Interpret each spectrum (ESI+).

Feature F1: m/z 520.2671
{"moz": [105.0703, 119.0477, 119.0846, 129.0576, 133.0669, 249.1139, 383.1592, 383.1839, 461.2524, 503.2412, 520.2671], "y": [19, 5, 23, 4, 6, 18, 7, 17, 8, 100, 17], "ann": ["C8H9+", "", "C9H11+", "", "", "C14H17O4+", "", "C23H27O5+", "", "C31H35O6+", "C31H38NO6+ (precursor)"]}
Assignment: Tentative composition C31H38NO6+. RT 1.7 min.

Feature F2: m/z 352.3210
{"moz": [57.0754, 59.0614, 81.0702, 95.0879, 123.1120, 142.1581, 149.1322, 153.1008, 165.8576, 209.1897, 224.1974, 293.0085, 310.9803, 317.2848, 335.1766, 335.2283, 335.2971, 352.3199], "y": [4, 4, 4, 5, 3, 3, 3, 7, 4, 9, 5, 8, 12, 21, 7, 5, 63, 100], "ann": ["", "", "C6H9+", "", "", "C9H20N+", "C11H17+", "", "", "C14H25O+", "", "", "", "C22H37O+", "", "", "C22H39O2+", "C22H42NO2+ (precursor)"]}
Assignment: Composition C22H42NO2+; not identified further. This scan alone may not settle the call. RT 1.9 min.

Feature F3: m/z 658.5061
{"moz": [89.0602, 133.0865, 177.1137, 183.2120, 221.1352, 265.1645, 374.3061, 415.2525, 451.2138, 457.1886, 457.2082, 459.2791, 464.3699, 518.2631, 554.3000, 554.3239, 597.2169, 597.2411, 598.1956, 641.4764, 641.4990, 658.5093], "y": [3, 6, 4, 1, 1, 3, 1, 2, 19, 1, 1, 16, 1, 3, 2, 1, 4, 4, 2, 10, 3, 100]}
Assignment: Tentative composition C33H72NO11+. This scan alone may not settle the call. RT 1.9 min.

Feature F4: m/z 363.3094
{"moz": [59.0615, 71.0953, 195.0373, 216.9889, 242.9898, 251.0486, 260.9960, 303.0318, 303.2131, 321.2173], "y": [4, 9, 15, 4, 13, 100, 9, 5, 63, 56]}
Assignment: Composition C20H43O5+; not identified further. This scan alone may not settle the call. Some main peaks are unassigned, so the spectrum may be mixed. RT 1.9 min.

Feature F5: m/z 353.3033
{"moz": [67.0561, 81.0714, 95.0854, 109.1010, 123.1161, 137.1318, 148.8887, 195.1743, 232.9864, 250.9911, 293.0038, 311.0178, 317.2821, 319.2966, 334.2271, 335.2946, 336.3300, 353.3073], "y": [6, 7, 7, 4, 9, 5, 5, 7, 7, 7, 11, 8, 10, 7, 4, 100, 21, 33], "ann": ["", "", "C7H11+", "C8H13+", "C9H15+", "C10H17+", "", "C13H23O+", "", "", "", "", "C22H37O+", "", "", "C22H39O2+", "", "C22H41O3+ (precursor)"]}
Assignment: C22H41O3+; most likely C22H40O3 as [M+H]+. No structure assigned. RT 1.9 min.

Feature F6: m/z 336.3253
{"moz": [59.0629, 81.0732, 83.0910, 89.0605, 95.0871, 97.1007, 109.1016, 121.1012, 123.1157, 135.1155, 137.0936, 137.1332, 147.1185, 149.1301, 151.0970, 231.2112, 237.0830, 301.1714, 301.2844, 319.2978, 319.3235, 336.3282], "y": [19, 9, 3, 5, 4, 5, 3, 4, 2, 4, 3, 5, 3, 2, 9, 3, 3, 3, 8, 39, 8, 100], "ann": ["", "", "", "", "", "C7H13+", "C8H13+", "C9H13+", "", "", "", "C10H17+", "", "", "", "", "", "", "", "C22H39O+", "", "C22H42NO+ (precursor)"]}
Assignment: Tentative composition C22H42NO+. This spectrum alone may not be enough to confirm it. RT 1.9 min.

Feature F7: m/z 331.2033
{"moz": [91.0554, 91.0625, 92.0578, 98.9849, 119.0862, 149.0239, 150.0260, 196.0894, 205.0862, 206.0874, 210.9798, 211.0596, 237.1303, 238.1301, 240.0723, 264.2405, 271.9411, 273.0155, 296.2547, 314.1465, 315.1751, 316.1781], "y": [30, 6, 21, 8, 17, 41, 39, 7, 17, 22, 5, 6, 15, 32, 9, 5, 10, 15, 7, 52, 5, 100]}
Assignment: Composition C24H27O+; not identified further. This ion alone may not settle the call. Some main peaks are unassigned, so the spectrum may be mixed. RT 2.1 min.

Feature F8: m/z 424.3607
{"moz": [71.0872, 89.0613, 98.9865, 113.1376, 133.0866, 149.0230, 155.0082, 177.1140, 239.1497, 364.2468, 407.2538, 407.3349, 424.3618], "y": [7, 13, 4, 6, 11, 11, 6, 9, 27, 6, 38, 100, 82], "ann": ["", "", "", "", "", "", "", "", "C10H23O6+", "", "", "C22H47O6+", "C22H50NO6+ (precursor)"]}
Assignment: Likely Laureth-5, CCCCCCCCCCCCOCCOCCOCCOCCOCCO or a close isomer (C22H46O6, [M+NH4]+). Class: Organooxygen compounds. RT 1.9 min.
Ranked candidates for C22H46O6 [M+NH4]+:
Laureth-5, CCCCCCCCCCCCOCCOCCOCCOCCOCCO (0.77)
CCCCCCCC(C)CCCOCCOCCOCCOCCOCCO (0.04)
CCCCCCCCCC(C)COCCOCCOCCOCCOCCO (0.04)
CCCCCCCCC(C)CCOCCOCCOCCOCCOCCO (0.03)
none of these (0.12)

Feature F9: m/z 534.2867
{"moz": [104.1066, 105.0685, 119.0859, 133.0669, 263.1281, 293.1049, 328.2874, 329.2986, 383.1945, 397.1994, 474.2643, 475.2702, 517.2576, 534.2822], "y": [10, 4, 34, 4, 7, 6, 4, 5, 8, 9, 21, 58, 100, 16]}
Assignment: Low-mass fragments fit 119.0859 C9H11+, 104.1066 C5H14NO+. Formula: undetermined. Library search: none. RT 2.0 min.

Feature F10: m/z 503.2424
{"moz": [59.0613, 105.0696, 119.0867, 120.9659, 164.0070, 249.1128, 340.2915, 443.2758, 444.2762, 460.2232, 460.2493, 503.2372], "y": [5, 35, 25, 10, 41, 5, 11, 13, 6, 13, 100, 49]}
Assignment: Low-mass fragments fit 119.0867 C9H11+, 105.0696 C8H9+. Formula: undetermined. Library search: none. RT 1.7 min.

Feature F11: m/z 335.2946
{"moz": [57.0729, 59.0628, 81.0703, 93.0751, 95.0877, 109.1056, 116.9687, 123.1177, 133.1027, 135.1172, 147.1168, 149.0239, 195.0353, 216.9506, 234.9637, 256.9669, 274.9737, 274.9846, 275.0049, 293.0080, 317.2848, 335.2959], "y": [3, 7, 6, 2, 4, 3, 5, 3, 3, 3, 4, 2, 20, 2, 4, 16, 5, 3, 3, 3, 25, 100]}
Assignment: Tentative composition C22H39O2+. This scan alone may not settle the call. RT 2.1 min.

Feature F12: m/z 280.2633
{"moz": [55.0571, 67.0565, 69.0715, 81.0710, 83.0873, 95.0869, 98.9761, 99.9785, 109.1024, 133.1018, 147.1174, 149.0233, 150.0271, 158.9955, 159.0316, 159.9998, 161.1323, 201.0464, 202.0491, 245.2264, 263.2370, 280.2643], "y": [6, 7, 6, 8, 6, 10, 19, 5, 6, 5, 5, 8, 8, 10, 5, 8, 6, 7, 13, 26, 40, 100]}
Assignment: Composition C18H34NO+; not identified further. This scan alone may not settle the call. RT 2.2 min.

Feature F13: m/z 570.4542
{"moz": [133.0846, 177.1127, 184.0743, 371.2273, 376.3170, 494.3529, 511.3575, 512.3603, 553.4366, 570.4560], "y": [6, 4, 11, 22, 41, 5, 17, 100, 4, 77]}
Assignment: C29H64NO9+; most likely C29H60O9 as [M+NH4]+. No structure assigned. RT 1.9 min.

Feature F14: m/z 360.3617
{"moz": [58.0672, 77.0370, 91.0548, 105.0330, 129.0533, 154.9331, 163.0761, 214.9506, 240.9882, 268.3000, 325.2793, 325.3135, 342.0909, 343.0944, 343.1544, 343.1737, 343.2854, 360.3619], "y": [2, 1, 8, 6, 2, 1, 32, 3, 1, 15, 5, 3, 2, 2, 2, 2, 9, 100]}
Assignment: Composition C25H46N+; not identified further. RT 2.1 min.

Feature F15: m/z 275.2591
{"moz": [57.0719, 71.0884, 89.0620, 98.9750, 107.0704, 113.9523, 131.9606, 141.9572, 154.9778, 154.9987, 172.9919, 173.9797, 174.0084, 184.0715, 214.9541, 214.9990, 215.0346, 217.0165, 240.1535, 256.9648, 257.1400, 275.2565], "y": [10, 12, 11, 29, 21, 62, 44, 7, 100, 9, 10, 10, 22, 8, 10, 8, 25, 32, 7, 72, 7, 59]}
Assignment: Tentative composition C16H35O3+. Some main peaks are unassigned, so the spectrum may be mixed. RT 2.0 min.

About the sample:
Source: Mus musculus
Method: positive ion mode
Health: diabetic
Genotype: db/db diabetic
Material: Sciatic Nerve
Project: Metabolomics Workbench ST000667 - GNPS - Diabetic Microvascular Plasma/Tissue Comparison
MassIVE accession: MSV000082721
